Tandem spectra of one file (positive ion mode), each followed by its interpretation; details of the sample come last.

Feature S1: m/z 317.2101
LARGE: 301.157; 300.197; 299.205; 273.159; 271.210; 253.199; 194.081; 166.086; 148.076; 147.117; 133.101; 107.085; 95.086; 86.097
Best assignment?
By mass alone: 147.117 C11H15+, 133.101 C10H13+, 107.085 C8H11+, 95.086 C7H11+, 86.097 C5H12N+. Possible markers: 86.097 (leucine or isoleucine immonium). Retention 2.7 min.

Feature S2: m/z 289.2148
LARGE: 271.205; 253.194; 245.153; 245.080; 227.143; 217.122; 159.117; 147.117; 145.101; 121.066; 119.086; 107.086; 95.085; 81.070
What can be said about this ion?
Neutral losses: H2O to 271.205, 2 H2O to 253.194. By mass alone: 159.117 C12H15+, 147.117 C11H15+, 145.101 C11H13+, 119.086 C9H11+, 107.086 C8H11+, 95.085 C7H11+, 81.070 C6H9+. Retention 2.8 min.

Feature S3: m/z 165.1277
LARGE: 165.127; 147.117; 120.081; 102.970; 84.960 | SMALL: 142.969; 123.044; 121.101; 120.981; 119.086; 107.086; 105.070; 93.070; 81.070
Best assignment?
Neutral losses: H2O to 147.117, C2H6O to 119.086. By mass alone: 147.117 C11H15+, 121.101 C9H13+, 120.081 C8H10N+, 119.086 C9H11+, 107.086 C8H11+, 105.070 C8H9+, 93.070 C7H9+, 81.070 C6H9+. Possible markers: 120.081 (phenylalanine immonium). Retention 2.9 min.

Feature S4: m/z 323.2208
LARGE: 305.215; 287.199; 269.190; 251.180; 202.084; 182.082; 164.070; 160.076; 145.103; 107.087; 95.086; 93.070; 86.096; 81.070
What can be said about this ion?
Neutral losses: 2 H2O to 287.199, 3 H2O to 269.190. By mass alone: 107.087 C8H11+, 95.086 C7H11+, 93.070 C7H9+, 86.096 C5H12N+, 81.070 C6H9+. Possible markers: 86.096 (leucine or isoleucine immonium). Retention 2.8 min.

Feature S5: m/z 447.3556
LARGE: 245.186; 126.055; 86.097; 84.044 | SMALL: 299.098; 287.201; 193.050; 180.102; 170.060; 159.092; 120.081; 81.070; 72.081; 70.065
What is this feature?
Tentative formulas, best first: C27H47N2O3+, score 0.27. By mass alone: 159.092 C10H11N2+, 120.081 C8H10N+, 86.097 C5H12N+, 84.044 C4H6NO+, 81.070 C6H9+, 72.081 C4H10N+, 70.065 C4H8N+. Possible markers: 86.097 (leucine or isoleucine immonium), 84.044 (glutamate or glutamine fragment). Retention 2.8 min.

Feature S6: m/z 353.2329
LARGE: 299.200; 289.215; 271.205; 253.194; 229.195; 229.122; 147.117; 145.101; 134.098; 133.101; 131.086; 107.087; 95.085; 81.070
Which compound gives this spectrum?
Tentative formulas, best first: C21H29N4O+, score 0.18. Neutral losses: 3 H2O to 299.200, CH2O2 + H2O to 289.215. By mass alone: 147.117 C11H15+, 145.101 C11H13+, 133.101 C10H13+, 131.086 C10H11+, 107.087 C8H11+, 95.085 C7H11+, 81.070 C6H9+. Retention 2.8 min.

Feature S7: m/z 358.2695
LARGE: 199.181 [C11H23N2O+]; 137.060 [C8H9O2+]; 126.022; 86.096 [C5H12N+] | SMALL: 245.186 [C12H25N2O3+]; 227.175 [C12H23N2O2+]; 200.184; 187.150; 132.102; 93.070; 87.101; 81.071; 72.081; 70.065 [C4H8N+]
Best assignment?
[M+H]+ of C18H35N3O4; a weak lead is Leu-Leu-Ile, CCC(C)C(NC(=O)C(CC(C)C)NC(=O)C(N)CC(C)C)C(=O)O or something close to it. Retention 2.8 min.
Chance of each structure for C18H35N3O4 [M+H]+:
- Leu-leu-leu, CC(C)CC(N)C(=O)NC(CC(C)C)C(=O)NC(CC(C)C)C(=O)O 12%
- Leu-Leu-Ile, CCC(C)C(NC(=O)C(CC(C)C)NC(=O)C(N)CC(C)C)C(=O)O 5%
- Ile-Ile-Ile, CCC(C)C(N)C(=O)NC(C(=O)NC(C(=O)O)C(C)CC)C(C)CC 4%
- Leu-Ile-Leu, CCC(C)C(NC(=O)C(N)CC(C)C)C(=O)NC(CC(C)C)C(=O)O 4%
- Ile-Ile-Leu, CCC(C)C(N)C(=O)NC(C(=O)NC(CC(C)C)C(=O)O)C(C)CC 3%
- other 72%

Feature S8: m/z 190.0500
LARGE: 190.050 [precursor]; 162.055 [C9H8NO2+ loss of CO] | SMALL: 173.096; 167.977; 163.058; 155.086; 145.101; 144.044; 139.982; 131.086; 116.966; 101.060; 73.065
Annotation?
Tentatively Kynurenic acid, O=C(O)c1cc(=O)c2ccccc2[nH]1 (C10H7NO3, [M+H]+). Class: Quinolines and derivatives. Retention 2.7 min.
Chance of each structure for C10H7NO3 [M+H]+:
- Kynurenic acid, O=C(O)c1cc(=O)c2ccccc2[nH]1 53%
- 8-hydroxy-2-quinolinecarboxylic acid, O=C(O)c1ccc2cccc(O)c2n1 5%
- other 42%

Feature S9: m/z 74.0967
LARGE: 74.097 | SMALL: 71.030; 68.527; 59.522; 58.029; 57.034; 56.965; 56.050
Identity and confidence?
Best ion formula, uncertain: C4H12N+. A better scan would help confirm this. Retention 2.8 min.

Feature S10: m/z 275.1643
LARGE: 275.164 [precursor]; 229.159 [C16H21O+ loss of CH2O2]; 147.081 [C10H11O+]; 107.049 [C7H7O+] | SMALL: 230.163; 211.148 [C16H19+ loss of CH2O2 + H2O]; 204.080; 171.117 [C13H15+]; 147.117 [C11H15+]; 133.065 [C9H9O+]; 109.103; 97.066 [C6H9O+]; 95.086 [C7H11+]; 81.070 [C6H9+]
Identity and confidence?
Tentatively Podocarpic acid, CC1(C(=O)O)CCCC2(C)c3cc(O)ccc3CCC12 (C17H22O3, [M+H]+). Retention 2.9 min.
Chance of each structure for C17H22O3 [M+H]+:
- Podocarpic acid, CC1(C(=O)O)CCCC2(C)c3cc(O)ccc3CCC12 53%
- 13-Hydroxy-8,11,13-podocarpatrien-18-oic acid, CC1(C(=O)O)CCCC2(C)c3ccc(O)cc3CCC12 16%
- other 31%

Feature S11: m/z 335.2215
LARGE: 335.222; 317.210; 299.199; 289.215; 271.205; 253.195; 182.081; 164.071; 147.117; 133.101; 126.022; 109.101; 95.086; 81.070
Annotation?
Neutral losses: H2O to 317.210, 2 H2O to 299.199, CH2O2 to 289.215, CH2O2 + H2O to 271.205. By mass alone: 147.117 C11H15+, 133.101 C10H13+, 109.101 C8H13+, 95.086 C7H11+, 81.070 C6H9+. Retention 2.9 min.

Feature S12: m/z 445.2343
LARGE: 445.233 [precursor]; 267.170 [C14H23N2O3+]; 250.144 [C14H20NO3+]; 137.060 [C8H9O2+]; 72.081 [C4H10N+] | SMALL: 268.173; 251.147; 249.160 [C14H21N2O2+]; 179.070 [C10H11O3+]; 138.063; 120.081 [C8H10N+]; 89.107; 86.096 [C5H12N+]; 73.084
What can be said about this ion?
Tentatively JBIR-94, COc1cc(CCC(=O)NCCCCNC(=O)CCc2ccc(O)c(OC)c2)ccc1O (C24H32N2O6, [M+H]+). Class: Phenols. Retention 2.9 min.
Chance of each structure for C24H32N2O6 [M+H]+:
- JBIR-94, COc1cc(CCC(=O)NCCCCNC(=O)CCc2ccc(O)c(OC)c2)ccc1O 70%
- other 30%

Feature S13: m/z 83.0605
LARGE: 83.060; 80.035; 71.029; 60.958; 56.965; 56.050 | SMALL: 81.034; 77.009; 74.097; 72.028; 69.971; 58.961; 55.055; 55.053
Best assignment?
Composition C4H7N2+; not identified further. A better scan would help confirm this. Some main peaks are unassigned, so the spectrum may be mixed. Retention 2.9 min.

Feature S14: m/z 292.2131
LARGE: 275.205; 221.154 [C14H21O2+ loss of H9NO3]; 133.101 [C10H13+]; 120.081 [C8H10N+]; 119.086 [C9H11+]; 117.055 [C5H9O3+]; 107.086 [C8H11+]; 105.070 [C8H9+]; 99.044 [C5H7O2+]; 95.086 [C7H11+]; 93.070 [C7H9+]; 81.070 [C6H9+]; 71.049 [C4H7O+]; 69.070 [C5H9+]
What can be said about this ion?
Best ion formula, uncertain: C14H30NO5+. This ion alone may not settle the call. Retention 2.9 min.

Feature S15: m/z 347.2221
LARGE: 331.189 [C20H27O4+ loss of CH4]; 330.220; 329.217; 329.178; 313.179 [C20H25O3+ loss of CH6O]; 311.205; 295.169 [C20H23O2+ loss of CH8O2]; 283.174; 267.174 [C19H23O+ loss of C2H8O3]; 209.133; 203.107 [C13H15O2+]; 159.117 [C12H15+]; 145.101 [C11H13+]; 107.086 [C8H11+]
What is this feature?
Likely formula C21H30O4 ([M+H]+, ion C21H31O4+). Retention 2.9 min.

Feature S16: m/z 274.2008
LARGE: 274.201 [precursor]; 214.180 [C12H24NO2+ loss of C2H4O2]; 116.071 [C5H10NO2+]; 102.055 [C4H8NO2+] | SMALL: 229.195; 215.183; 162.076 [C6H12NO4+]; 151.039; 147.080 [C10H11O+]; 107.049 [C7H7O+]; 84.044 [C4H6NO+]; 81.070 [C6H9+]; 71.086 [C5H11+]; 57.070 [C4H9+]
Which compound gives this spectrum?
Likely formula C14H27NO4 ([M+H]+, ion C14H28NO4+). Class: Carboxylic acids and derivatives. Retention 2.8 min.

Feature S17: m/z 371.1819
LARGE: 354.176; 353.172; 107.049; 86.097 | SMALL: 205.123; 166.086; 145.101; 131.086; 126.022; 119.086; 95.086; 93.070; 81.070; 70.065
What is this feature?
Tentative formulas, best first: C17H27N2O7+, score 0.60. The first would be C17H26N2O7 as [M+H]+. Under C17H27N2O7+: fragment formulas: 353.172 C17H25N2O6+, 205.123 C13H17O2+, 166.086 C9H12NO2+, 145.101 C11H13+, 131.086 C10H11+, 119.086 C9H11+, 107.049 C7H7O+, 95.086 C7H11+, 93.070 C7H9+, 86.097 C5H12N+, 81.070 C6H9+, 70.065 C4H8N+. Neutral losses: H2O to 353.172. Retention 2.9 min.

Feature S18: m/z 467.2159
LARGE: 467.216 [precursor] | SMALL: 279.121; 271.210; 251.121; 203.118 [C12H15N2O+]; 137.062; 126.022; 120.081 [C8H10N+]; 116.072; 104.054; 86.097 [C5H12N+]; 84.082 [C5H10N+]; 72.081 [C4H10N+]; 70.066 [C4H8N+]
Which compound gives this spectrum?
Tentatively JBIR-94, COc1cc(CCC(=O)NCCCCNC(=O)CCc2ccc(O)c(OC)c2)ccc1O (C24H32N2O6, [M+Na]+). This ion alone may not settle the call. Retention 2.9 min.

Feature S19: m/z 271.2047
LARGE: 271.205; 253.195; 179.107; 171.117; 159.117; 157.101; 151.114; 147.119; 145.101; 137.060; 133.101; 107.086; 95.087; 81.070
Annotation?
Neutral losses: H2O to 253.195. By mass alone: 171.117 C13H15+, 159.117 C12H15+, 157.101 C12H13+, 145.101 C11H13+, 133.101 C10H13+, 107.086 C8H11+, 95.087 C7H11+, 81.070 C6H9+. Retention 2.9 min.

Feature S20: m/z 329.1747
LARGE: 329.175 [precursor] | SMALL: 314.150; 313.179; 311.205; 295.169; 283.173; 267.174 [C19H23O+ loss of CH2O3]; 265.163; 213.128 [C15H17O+]; 209.133 [C16H17+]; 183.117 [C14H15+]; 159.117 [C12H15+]; 145.101 [C11H13+]; 59.050 [C3H7O+]
Which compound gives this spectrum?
Best ion formula, uncertain: C20H25O4+. A better scan would help confirm this. Retention 2.9 min.

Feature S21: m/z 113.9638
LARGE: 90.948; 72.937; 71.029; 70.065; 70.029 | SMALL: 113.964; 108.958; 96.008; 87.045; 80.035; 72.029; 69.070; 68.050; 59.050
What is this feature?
Likely iron adduct ion: FeC2H4NO+. Retention 2.9 min.

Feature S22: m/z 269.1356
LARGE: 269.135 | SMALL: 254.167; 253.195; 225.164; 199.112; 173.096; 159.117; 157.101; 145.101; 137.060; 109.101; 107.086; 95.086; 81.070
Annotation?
Composition C12H22NaO5+; not identified further. A better scan would help confirm this. Retention 2.9 min.

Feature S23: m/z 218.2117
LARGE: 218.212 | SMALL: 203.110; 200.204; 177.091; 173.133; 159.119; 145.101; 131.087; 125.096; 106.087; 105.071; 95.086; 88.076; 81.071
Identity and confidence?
Composition C12H28NO2+; not identified further. Retention 2.9 min.

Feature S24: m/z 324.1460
LARGE: 202.084; 182.081; 164.070 [C9H10NO2+]; 146.058; 126.022 [C2H8NO3S+] | SMALL: 288.125 [C13H22NO4S+ loss of 2 H2O]; 278.142 [C12H24NO4S+ loss of CH2O2]; 163.039 [C9H7O3+]; 135.119; 95.085 [C7H11+]; 93.070 [C7H9+]; 86.096 [C5H12N+]; 81.070 [C6H9+]; 72.081 [C4H10N+]
Best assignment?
Likely formula C13H25NO6S ([M+H]+, ion C13H26NO6S+). Retention 2.7 min.
Chance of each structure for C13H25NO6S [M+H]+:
- O=C(O)CCCCCCCCCC(=O)NCCS(=O)(=O)O (in silico) 14%
- other 86%

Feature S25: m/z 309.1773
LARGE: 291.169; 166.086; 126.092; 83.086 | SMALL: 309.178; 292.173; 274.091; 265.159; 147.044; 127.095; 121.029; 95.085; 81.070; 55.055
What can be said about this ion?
Tentative formulas, best first: C14H26N2NaO4+, score 0.08. By mass alone: 95.085 C7H11+, 83.086 C6H11+, 81.070 C6H9+, 55.055 C4H7+. Retention 2.8 min.

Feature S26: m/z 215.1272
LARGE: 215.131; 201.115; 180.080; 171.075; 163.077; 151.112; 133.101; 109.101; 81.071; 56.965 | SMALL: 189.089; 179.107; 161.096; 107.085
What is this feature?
Composition C11H19O4+; not identified further. A better scan would help confirm this. Some main peaks are unassigned, so the spectrum may be mixed. Retention 2.8 min.

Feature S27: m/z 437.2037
LARGE: 437.205 [precursor] | SMALL: 303.176 [C22H23O+]; 180.105; 149.025; 136.077 [C8H10NO+]; 126.022; 120.081 [C8H10N+]; 116.072; 110.072; 90.056 [C3H8NO2+]; 86.096 [C5H12N+]; 84.082 [C5H10N+]; 72.081 [C4H10N+]; 70.065 [C4H8N+]
Which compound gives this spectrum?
Likely formula C23H30N2O5 ([M+Na]+, ion C23H30N2NaO5+). This ion alone may not settle the call. Retention 2.9 min.

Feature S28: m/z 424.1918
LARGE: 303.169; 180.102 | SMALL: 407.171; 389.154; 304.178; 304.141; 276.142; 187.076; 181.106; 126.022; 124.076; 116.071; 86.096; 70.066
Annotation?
By mass alone: 86.096 C5H12N+, 70.066 C4H8N+. Retention 2.8 min.

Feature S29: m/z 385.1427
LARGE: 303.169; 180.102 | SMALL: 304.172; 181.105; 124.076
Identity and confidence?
Tentative formulas, best first: C17H25N2O6S+, score 0.22. Retention 2.7 min.

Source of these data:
Organism: Mus musculus
Mass spectrometer: Q-Exactive
Study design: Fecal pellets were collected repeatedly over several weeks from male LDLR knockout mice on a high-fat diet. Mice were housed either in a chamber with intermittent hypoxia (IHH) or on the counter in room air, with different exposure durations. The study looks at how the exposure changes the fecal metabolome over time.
Preparation in this study: Fecal pellets extracted with 50/50 water/methanol; LC-MS/MS on a Q-Exactive.
Latitude and longitude as deposited: 32.84 N, 117.26 W
Time: collection 7
Cage: 2
Medium: high-fat diet
Treatment: intermittent hypoxia (IHH)
Setting: In chamber
Dose: 8 weeks
Genotype: LDLR knockout
Extract: 50/50 water/methanol
Material: feces
Title: Mouse Fecal Metabolites
Keywords: Mouse, Fecal, Feces
